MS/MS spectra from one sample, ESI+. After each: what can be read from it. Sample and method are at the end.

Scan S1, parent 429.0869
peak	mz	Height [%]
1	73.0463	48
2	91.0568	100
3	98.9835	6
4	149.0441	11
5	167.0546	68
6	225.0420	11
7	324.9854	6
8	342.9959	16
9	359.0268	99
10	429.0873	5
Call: Reads as siloxane background ion. Confidence 0.95. RT = 2.6 min

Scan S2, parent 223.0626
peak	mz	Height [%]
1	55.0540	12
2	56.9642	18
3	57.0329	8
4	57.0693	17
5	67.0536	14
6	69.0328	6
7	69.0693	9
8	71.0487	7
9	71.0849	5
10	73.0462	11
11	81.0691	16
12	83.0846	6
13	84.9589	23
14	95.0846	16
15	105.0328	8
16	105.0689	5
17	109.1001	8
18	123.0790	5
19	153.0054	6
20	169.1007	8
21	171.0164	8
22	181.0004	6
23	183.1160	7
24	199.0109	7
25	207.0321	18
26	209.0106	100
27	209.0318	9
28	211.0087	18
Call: Low-mass fragments fit 95.0846 C7H11+, 83.0846 C6H11+, 81.0691 C6H9+, 71.0487 C4H7O+, 69.0693 C5H9+, 69.0328 C4H5O+, 67.0536 C5H7+, 57.0693 C4H9+, 57.0329 C3H5O+, 55.0540 C4H7+. RT = 2.6 min

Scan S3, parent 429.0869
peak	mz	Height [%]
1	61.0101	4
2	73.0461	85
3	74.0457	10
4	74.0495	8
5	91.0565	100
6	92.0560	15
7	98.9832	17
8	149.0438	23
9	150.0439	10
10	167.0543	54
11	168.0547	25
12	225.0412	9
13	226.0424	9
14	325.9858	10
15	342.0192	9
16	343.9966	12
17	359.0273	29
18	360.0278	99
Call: Reads as siloxane background ion. This scan alone may not settle the call. Confidence 0.93. RT = 2.6 min

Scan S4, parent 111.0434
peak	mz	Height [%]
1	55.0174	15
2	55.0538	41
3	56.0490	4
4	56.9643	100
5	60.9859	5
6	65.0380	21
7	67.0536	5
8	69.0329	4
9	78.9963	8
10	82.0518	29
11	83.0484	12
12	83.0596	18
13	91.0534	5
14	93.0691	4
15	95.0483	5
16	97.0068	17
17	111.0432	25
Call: Ion C6H7O2+, likely [M+H]+ of C6H6O2; structure open. Some main peaks are unassigned, so the spectrum may be mixed. RT = 2.6 min

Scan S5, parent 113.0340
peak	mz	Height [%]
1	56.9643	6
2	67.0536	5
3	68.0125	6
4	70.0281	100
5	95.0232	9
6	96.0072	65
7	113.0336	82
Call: Tentatively Uracil, O=c1cc[nH]c(=O)[nH]1 (C4H4N2O2, [M+H]+). Likely class: Diazines. Confidence 0.61. RT = 2.6 min.
Peak formulas, by exact mass: 68.0125 = C3H2NO+; 70.0281 = C3H4NO+; 95.0232 = C4H3N2O+; 96.0072 = C4H2NO2+; 113.0336 = C4H5N2O2+ precursor
Ranked candidates for C4H4N2O2 [M+H]+: Uracil, O=c1cc[nH]c(=O)[nH]1: 0.61; not listed: 0.39

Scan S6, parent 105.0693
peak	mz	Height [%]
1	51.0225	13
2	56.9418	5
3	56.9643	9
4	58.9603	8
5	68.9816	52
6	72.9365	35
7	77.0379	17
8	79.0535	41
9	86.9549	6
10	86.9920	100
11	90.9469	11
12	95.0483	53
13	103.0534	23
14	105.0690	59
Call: Tentative composition C8H9+. Possibly formed in the source. RT = 2.6 min

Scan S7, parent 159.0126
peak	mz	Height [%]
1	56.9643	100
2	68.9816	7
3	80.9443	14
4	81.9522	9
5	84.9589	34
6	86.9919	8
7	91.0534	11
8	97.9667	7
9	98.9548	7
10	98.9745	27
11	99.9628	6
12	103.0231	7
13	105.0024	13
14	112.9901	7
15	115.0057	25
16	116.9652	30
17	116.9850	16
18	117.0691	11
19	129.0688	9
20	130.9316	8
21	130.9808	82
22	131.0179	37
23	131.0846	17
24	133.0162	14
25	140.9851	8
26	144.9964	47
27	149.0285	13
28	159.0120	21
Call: Precursor loses CO to 131.0179, C2H4 to 130.9808, C3H6 to 116.9652. RT = 2.6 min

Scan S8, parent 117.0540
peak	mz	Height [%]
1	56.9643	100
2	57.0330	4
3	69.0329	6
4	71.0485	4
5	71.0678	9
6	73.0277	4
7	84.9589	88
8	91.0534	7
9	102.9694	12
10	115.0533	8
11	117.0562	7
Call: Tentative composition C5H9O3+. The call may need more than this one scan. Some main peaks are unassigned, so the spectrum may be mixed. RT = 2.6 min

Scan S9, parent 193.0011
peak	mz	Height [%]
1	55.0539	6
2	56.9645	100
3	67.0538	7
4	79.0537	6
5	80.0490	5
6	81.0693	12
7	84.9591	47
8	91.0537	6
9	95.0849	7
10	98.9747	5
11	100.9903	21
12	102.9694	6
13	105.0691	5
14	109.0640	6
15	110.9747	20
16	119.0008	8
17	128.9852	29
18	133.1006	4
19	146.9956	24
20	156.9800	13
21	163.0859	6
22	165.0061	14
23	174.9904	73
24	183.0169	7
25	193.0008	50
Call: Probably not a sample metabolite as such: calcium adduct ion, CaC4H9O6+. Confidence 0.77. RT = 2.6 min

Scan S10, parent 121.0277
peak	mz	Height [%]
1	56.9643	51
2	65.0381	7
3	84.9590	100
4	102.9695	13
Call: Probably not a sample metabolite as such: calcium adduct ion, CaCH9N2O2+. Confidence 0.88. RT = 2.6 min

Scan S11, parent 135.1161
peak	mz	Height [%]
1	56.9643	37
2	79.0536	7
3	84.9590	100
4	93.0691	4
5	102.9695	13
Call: Tentative composition C10H15+. Another ion of the same compound would help confirm this. Some main peaks are unassigned, so the spectrum may be mixed. RT = 2.6 min

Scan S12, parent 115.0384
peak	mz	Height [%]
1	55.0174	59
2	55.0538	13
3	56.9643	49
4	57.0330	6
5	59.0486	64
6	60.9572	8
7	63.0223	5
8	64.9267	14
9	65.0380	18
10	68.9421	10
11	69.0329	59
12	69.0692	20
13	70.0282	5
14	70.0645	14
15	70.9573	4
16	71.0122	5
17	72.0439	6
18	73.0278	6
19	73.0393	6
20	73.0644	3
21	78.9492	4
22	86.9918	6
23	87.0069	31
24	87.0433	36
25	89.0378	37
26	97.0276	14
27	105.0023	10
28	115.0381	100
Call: Precursor loses CO to 87.0433, C2H4 to 87.0069, CH2O2 to 69.0329, C2H4O2 to 55.0174. Low-mass fragments fit 97.0276 C5H5O2+, 87.0433 C4H7O2+, 87.0069 C3H3O3+, 73.0393 C2H5N2O+, 73.0278 C3H5O2+, 71.0122 C3H3O2+, 70.0282 C3H4NO+, 69.0329 C4H5O+, 65.0380 C5H5+, 63.0223 C5H3+, 59.0486 C3H7O+, 57.0330 C3H5O+, 55.0538 C4H7+, 55.0174 C3H3O+. RT = 2.7 min

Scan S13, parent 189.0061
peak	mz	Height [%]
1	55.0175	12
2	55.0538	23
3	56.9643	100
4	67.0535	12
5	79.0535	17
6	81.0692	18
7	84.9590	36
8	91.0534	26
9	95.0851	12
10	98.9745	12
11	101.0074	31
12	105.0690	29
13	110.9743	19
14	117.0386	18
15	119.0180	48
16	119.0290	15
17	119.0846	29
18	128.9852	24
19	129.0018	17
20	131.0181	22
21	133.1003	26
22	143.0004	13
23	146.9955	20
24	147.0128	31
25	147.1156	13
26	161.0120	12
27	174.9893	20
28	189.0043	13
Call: Precursor loses C2H2O to 146.9955, CH2O2 to 143.0004, C2H4O2 to 128.9852, C5H8O4 to 56.9643. Low-mass fragments fit 55.0175 C3H3O+. RT = 2.7 min

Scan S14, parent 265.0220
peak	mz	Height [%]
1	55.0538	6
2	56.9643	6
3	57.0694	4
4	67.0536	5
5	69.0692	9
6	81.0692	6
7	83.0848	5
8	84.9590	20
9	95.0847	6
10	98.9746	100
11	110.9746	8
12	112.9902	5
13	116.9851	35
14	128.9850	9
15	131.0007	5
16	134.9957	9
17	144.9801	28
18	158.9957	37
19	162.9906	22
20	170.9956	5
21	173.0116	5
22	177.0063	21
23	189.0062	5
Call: Probably not a sample metabolite as such: calcium adduct ion, CaC7H13O8+. This scan alone may not settle the call. Confidence 0.80. RT = 2.7 min

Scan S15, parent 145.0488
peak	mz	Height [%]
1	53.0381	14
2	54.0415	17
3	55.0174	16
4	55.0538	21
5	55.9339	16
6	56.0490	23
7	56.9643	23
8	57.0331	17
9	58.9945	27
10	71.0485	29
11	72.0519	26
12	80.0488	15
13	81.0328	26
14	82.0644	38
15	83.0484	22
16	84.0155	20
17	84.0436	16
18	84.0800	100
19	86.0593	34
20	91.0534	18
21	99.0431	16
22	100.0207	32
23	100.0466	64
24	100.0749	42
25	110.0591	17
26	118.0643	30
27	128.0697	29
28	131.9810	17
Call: Precursor loses CH2O2 to 99.0431, CH2O2 + H2O to 81.0328, C2H2O3 to 71.0485. Low-mass fragments fit 110.0591 C6H8NO+, 99.0431 C5H7O2+, 91.0534 C7H7+, 84.0436 C4H6NO+, 83.0484 C5H7O+, 82.0644 C5H8N+, 81.0328 C5H5O+, 80.0488 C5H6N+, 71.0485 C4H7O+, 57.0331 C3H5O+, 55.0538 C4H7+, 55.0174 C3H3O+, 53.0381 C4H5+. Commonly read as 91.0534 (benzyl or tropylium), 84.0436 (glutamate or glutamine fragment), though other structures fit. RT = 2.7 min

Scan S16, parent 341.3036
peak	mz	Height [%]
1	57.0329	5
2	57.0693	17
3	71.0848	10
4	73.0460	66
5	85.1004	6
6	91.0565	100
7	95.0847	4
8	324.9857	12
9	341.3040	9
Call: The ion is C21H41O3+. This scan alone may not settle the call. Some main peaks are unassigned, so the spectrum may be mixed. RT = 2.7 min

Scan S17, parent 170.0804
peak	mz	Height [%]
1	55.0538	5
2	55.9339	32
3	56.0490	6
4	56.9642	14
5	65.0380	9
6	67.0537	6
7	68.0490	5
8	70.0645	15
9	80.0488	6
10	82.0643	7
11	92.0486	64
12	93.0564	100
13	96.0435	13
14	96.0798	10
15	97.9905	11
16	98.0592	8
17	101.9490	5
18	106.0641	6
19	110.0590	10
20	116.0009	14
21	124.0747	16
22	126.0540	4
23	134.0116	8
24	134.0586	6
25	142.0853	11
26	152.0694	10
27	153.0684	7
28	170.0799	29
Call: Ion C8H12NO3+, likely [M+H]+ of C8H11NO3; structure open. Confidence 0.71. RT = 2.7 min.
Peak formulas, by exact mass: 55.0538 = C4H7+; 56.0490 = C3H6N+; 65.0380 = C5H5+; 67.0537 = C5H7+; 68.0490 = C4H6N+; 70.0645 = C4H8N+; 80.0488 = C5H6N+; 82.0643 = C5H8N+; 92.0486 = C6H6N+; 93.0564 = C6H7N+•; 96.0435 = C5H6NO+; 96.0798 = C6H10N+; 98.0592 = C5H8NO+; 106.0641 = C7H8N+; 110.0590 = C6H8NO+; 124.0747 = C7H10NO+; 126.0540 = C6H8NO2+; 134.0586 = C8H8NO+; 142.0853 = C7H12NO2+; 152.0694 = C8H10NO2+; 170.0799 = C8H12NO3+ precursor
Ranked candidates for C8H11NO3 [M+H]+: pyridoxine, Cc1ncc(CO)c(CO)c1O: 0.12; 2-hydroxy-1-[1-(2-hydroxyethyl)pyrrol-2-yl]ethanone, O=C(CO)c1cccn1CCO: 0.06; 7-(hydroxymethyl)-2,3-dihydro-1H-pyrrolizine-1,2-diol, OCc1ccn2c1C(O)C(O)C2: 0.04; not listed: 0.78

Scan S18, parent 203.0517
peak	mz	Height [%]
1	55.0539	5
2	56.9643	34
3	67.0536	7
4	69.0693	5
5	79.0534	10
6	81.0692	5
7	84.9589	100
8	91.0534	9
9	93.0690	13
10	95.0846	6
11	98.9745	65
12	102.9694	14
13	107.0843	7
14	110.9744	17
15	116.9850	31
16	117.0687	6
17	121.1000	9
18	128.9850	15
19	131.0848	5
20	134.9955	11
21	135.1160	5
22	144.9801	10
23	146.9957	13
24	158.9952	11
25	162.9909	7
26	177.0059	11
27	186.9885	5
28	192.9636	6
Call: Low-mass fragments fit 117.0687 C9H9+, 91.0534 C7H7+, 79.0534 C6H7+. RT = 2.7 min

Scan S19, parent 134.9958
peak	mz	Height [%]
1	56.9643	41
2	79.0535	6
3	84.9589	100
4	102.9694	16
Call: Probably not a sample metabolite as such: calcium adduct ion, CaC2H7O4+. Confidence 0.78. RT = 2.7 min

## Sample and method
Source: Homo sapiens
Instrument: Orbitrap Fusion Lumos
Run details: group: suite 1 material A; material: plasma (NIST RM 8231 suite); extract: cold ethanol protein precipitation; method: C18 HSS T3, positive mode
Title: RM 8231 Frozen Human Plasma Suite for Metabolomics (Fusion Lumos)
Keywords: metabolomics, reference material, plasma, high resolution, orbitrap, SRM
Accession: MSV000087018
